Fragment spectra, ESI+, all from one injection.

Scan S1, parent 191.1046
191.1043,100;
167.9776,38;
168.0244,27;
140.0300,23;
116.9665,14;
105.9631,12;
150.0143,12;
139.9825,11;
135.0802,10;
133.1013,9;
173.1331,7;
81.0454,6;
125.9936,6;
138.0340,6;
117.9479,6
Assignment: Formula: undetermined. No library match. Retention time: 189 s.

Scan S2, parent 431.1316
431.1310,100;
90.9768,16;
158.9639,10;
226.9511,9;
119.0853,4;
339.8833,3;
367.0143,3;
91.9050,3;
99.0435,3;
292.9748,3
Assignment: The ion is C20H24NaO9+. Another ion of the same compound would help confirm this. Retention time: 243 s.

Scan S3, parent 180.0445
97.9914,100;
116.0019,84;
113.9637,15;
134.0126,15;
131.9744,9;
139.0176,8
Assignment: Probably not a sample metabolite as such: calcium adduct ion, CaC6H10N3O+. (p = 0.79). Retention time: 300 s.

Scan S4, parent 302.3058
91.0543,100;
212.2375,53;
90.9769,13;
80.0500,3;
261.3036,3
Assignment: Fragments with one fitting formula: 91.0543 C7H7+. Ranked ion formulas (unconfirmed): C18H40NO2+ (73% of fragment height). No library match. Retention time: 308 s.

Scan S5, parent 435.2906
133.0649,100 (C9H9O+);
203.1436,41 (C14H19O+);
119.0857,26 (C9H11+);
145.1018,16 (C11H13+);
159.1169,13 (C12H15+);
109.0650,13 (C7H9O+);
105.0699,13 (C8H9+);
171.1172,13 (C13H15+);
185.1321,12 (C14H17+);
157.1013,12 (C12H13+);
135.0804,11 (C9H11O+);
95.0857,10 (C7H11+);
137.0960,10 (C9H13O+);
131.0857,9 (C10H11+);
143.0857,9 (C11H11+);
93.0700,9 (C7H9+);
90.9766,9;
147.0807,8 (C10H11O+);
121.1013,8 (C9H13+);
107.0854,8 (C8H11+);
169.1004,8 (C13H13+);
215.1435,8 (C15H19O+);
81.0700,8 (C6H9+);
91.0544,8 (C7H7+);
183.1172,7 (C14H15+);
147.1171,7 (C11H15+);
161.0961,7 (C11H13O+);
139.1118,7 (C9H15O+);
195.1177,7 (C15H15+);
220.9348,6;
207.1167,6 (C16H15+);
213.1277,6 (C15H17O+);
189.1274,6 (C13H17O+);
191.1433,6 (C13H19O+);
133.1013,6 (C10H13+);
225.1284,6 (C16H17O+)
Assignment: Ion formula probably C29H39O3+. (p = 0.53). Retention time: 377 s.

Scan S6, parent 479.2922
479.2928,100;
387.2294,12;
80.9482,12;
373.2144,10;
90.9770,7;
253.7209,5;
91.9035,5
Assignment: The ion is C32H40NaO2+. Another ion of the same compound would help confirm this. Retention time: 491 s.

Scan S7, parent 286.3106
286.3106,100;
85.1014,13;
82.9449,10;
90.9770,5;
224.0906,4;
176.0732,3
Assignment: Ion formula probably C18H40NO+. Retention time: 496 s.

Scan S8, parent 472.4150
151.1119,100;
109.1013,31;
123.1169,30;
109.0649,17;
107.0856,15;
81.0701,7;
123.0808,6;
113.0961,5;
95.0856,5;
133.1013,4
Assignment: Ranked ion formulas (unconfirmed): C31H54NO2+ (93% of fragment height). If right, neutral C31H53NO2, [M+H]+. Assuming C31H54NO2+: fragments: 151.1119 C10H15O+, 133.1013 C10H13+, 123.1169 C9H15+, 123.0808 C8H11O+, 113.0961 C7H13O+, 109.1013 C8H13+, 109.0649 C7H9O+, 107.0856 C8H11+, 95.0856 C7H11+, 81.0701 C6H9+. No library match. Retention time: 531 s.

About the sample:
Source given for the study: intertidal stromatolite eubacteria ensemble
Instrument: Q Exactive
Preparation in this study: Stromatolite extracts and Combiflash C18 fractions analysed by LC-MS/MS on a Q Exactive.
Setting: intertidal pool
Study: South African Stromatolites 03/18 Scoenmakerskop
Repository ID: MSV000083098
